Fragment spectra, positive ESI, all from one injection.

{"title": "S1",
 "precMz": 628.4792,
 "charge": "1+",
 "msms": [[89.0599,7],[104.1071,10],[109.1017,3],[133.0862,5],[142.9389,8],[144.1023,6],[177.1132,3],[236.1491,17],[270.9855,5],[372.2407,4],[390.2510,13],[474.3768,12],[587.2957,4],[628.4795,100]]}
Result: Fragments with one fitting formula: 144.1023 C7H14NO2+, 104.1071 C5H14NO+, 89.0599 C4H9O2+. Formula: undetermined. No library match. Eluted at 13.1 min.

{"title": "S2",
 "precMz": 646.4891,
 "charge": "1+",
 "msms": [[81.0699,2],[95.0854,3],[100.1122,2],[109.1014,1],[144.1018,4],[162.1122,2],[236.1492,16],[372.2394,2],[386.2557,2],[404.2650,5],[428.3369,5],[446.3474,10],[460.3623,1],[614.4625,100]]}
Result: Neutral losses: CH4O to 614.4625. Candidate ion formulas, none certain: C35H68NO9+ (score 0.83, explains 90%). Under C35H68NO9+: peaks explained: 614.4625 C34H64NO8+, 446.3474 C24H48NO6+, 428.3369 C24H46NO5+, 236.1492 C10H22NO5+. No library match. Eluted at 12.8 min.

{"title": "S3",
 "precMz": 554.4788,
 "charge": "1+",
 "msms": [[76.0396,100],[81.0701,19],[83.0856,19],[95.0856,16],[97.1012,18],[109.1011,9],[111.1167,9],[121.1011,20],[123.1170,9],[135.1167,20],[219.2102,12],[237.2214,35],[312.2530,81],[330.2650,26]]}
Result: Main product ions: 312.2530 C18H34NO3+, 237.2214 C16H29O+, 135.1167 C10H15+, 76.0396 C2H6NO2+. Tentatively CC(C)CCCCCCCCCCCC(=O)OC(CCCCCCCCCCC(C)C)CC(=O)NCC(=O)O or a related isomer (C33H63NO5, [M+H]+). Class: Carboxylic acids and derivatives. Eluted at 12.9 min.
Structure candidates for C33H63NO5 [M+H]+, most likely first: Topostin B-553, CCCCCCCCCCCCCC(CC(=O)NCC(=O)O)OC(=O)CCCCCCCCCCCC(C)C 0.10 | CC(C)CCCCCCCCCCCC(=O)OC(CCCCCCCCCCC(C)C)CC(=O)NCC(=O)O 0.05 | something else 0.85

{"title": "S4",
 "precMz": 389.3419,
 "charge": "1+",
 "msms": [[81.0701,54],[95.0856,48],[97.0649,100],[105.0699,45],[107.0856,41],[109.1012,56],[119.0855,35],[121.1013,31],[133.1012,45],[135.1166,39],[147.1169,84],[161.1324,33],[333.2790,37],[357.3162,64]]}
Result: Neutral losses: CH4O to 357.3162, C4H8 to 333.2790. Main product ions: 147.1169 C11H15+, 109.1012 C8H13+, 97.0649 C6H9O+, 81.0701 C6H9+. Best ion formula, uncertain: C26H45O2+. Eluted at 11.8 min.

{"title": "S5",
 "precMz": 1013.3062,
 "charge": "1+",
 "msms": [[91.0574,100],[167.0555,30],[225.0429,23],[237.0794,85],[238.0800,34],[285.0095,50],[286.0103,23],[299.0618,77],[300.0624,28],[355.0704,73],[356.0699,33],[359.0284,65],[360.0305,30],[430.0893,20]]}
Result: Likely siloxane background ion. Eluted at 12.9 min.

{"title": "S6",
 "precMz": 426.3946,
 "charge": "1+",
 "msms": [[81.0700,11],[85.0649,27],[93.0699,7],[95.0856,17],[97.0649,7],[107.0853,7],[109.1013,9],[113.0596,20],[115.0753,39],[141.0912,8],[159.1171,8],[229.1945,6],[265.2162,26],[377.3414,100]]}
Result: Main product ions: 377.3414 C25H45O2+, 115.0753 C6H11O2+, 85.0649 C5H9O+. Best ion formula, uncertain: C26H52NO3+. Eluted at 12.0 min.

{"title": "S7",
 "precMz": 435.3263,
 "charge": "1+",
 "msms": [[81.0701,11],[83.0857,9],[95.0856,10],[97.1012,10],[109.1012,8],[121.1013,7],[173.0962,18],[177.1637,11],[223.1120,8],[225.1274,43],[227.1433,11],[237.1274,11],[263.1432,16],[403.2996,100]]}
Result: Neutral losses: CH4O to 403.2996. Fragment formulas: 403.2996 C29H39O+, 263.1432 C19H19O+, 225.1274 C16H17O+, 173.0962 C12H13O+. Best ion formula, uncertain: C30H43O2+. Eluted at 12.7 min.

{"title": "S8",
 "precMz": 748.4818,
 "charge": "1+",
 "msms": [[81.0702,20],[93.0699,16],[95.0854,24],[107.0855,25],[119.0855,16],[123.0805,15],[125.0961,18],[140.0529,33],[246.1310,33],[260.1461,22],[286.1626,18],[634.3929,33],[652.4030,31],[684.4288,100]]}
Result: Fragments with one fitting formula: 125.0961 C8H13O+, 119.0855 C9H11+, 107.0855 C8H11+, 95.0854 C7H11+, 93.0699 C7H9+, 81.0702 C6H9+. Candidate ion formulas, none certain: C42H70NO8S+ (score 0.16, explains 96%). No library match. Eluted at 12.0 min.

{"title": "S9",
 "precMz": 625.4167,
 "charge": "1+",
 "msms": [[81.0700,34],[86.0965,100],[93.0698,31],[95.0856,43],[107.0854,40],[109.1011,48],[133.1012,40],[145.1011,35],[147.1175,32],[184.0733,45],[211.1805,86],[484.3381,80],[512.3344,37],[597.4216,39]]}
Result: Neutral losses: CO to 597.4216. Candidate ion formulas, none certain: C32H57N4O8+ (score 0.89, explains 91%). The first would be C32H56N4O8 as [M+H]+. Under C32H57N4O8+: fragments: 484.3381 C25H46N3O6+, 211.1805 C12H23N2O+, 86.0965 C5H12N+. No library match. Eluted at 10.8 min.

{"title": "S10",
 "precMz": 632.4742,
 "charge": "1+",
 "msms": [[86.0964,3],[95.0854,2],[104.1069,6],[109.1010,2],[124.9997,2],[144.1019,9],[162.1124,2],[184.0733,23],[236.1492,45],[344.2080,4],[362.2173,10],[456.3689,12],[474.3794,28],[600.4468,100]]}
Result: Neutral losses: CH4O to 600.4468. Candidate ion formulas, none certain: C34H66NO9+ (score 0.51, explains 92%). Under C34H66NO9+: assigned ions: 600.4468 C33H62NO8+, 474.3794 C26H52NO6+, 236.1492 C10H22NO5+. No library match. Eluted at 13.1 min.

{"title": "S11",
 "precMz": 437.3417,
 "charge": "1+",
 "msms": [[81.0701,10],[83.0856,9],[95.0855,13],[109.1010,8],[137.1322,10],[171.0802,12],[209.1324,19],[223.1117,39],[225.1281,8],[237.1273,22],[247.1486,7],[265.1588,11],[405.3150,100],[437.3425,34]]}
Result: Neutral losses: CH4O to 405.3150. Fragments: 405.3150 C29H41O+, 237.1273 C17H17O+, 223.1117 C16H15O+, 209.1324 C16H17+. Best ion formula, uncertain: C30H45O2+. Eluted at 13.0 min.

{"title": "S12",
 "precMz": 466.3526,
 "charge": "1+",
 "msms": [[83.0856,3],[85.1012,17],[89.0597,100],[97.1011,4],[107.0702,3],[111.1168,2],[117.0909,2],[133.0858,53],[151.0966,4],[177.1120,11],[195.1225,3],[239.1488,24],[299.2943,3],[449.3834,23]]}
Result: Fragments with one fitting formula: 89.0597 C4H9O2+, 85.1012 C6H13+. Formula: undetermined. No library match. Eluted at 11.6 min.

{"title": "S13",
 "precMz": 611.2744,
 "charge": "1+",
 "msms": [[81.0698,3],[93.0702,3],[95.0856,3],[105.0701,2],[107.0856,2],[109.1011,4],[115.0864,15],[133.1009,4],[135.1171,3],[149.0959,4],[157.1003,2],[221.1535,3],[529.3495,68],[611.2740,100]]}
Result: Fragments with one fitting formula: 149.0959 C10H13O+, 115.0864 C5H11N2O+, 109.1011 C8H13+. Formula: undetermined. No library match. Eluted at 12.3 min.

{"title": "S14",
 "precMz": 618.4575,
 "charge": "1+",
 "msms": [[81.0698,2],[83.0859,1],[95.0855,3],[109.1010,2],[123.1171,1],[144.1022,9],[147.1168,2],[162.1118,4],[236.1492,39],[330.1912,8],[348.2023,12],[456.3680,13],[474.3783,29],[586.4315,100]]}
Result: Neutral losses: CH4O to 586.4315. Fragments with one fitting formula: 144.1022 C7H14NO2+. Candidate ion formulas, none certain: C33H64NO9+ (score 0.84, explains 91%). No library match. Eluted at 12.5 min.

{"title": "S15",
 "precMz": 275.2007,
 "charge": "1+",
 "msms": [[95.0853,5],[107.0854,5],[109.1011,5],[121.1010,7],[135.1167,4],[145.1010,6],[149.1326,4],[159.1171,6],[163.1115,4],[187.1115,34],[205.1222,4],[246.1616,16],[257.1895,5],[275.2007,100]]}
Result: Neutral losses: H2O to 257.1895. Ion formula C18H27O2+; adduct and structure open. This scan alone may not settle the call. Eluted at 11.0 min.

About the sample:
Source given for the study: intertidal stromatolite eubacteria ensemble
Mass spectrometer: Q Exactive
Site: S7
Setting: stromatolite barrage pool
Method: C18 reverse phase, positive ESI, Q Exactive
Material: pool water (dissolved organic matter)
Extract: methanol (100%)
Data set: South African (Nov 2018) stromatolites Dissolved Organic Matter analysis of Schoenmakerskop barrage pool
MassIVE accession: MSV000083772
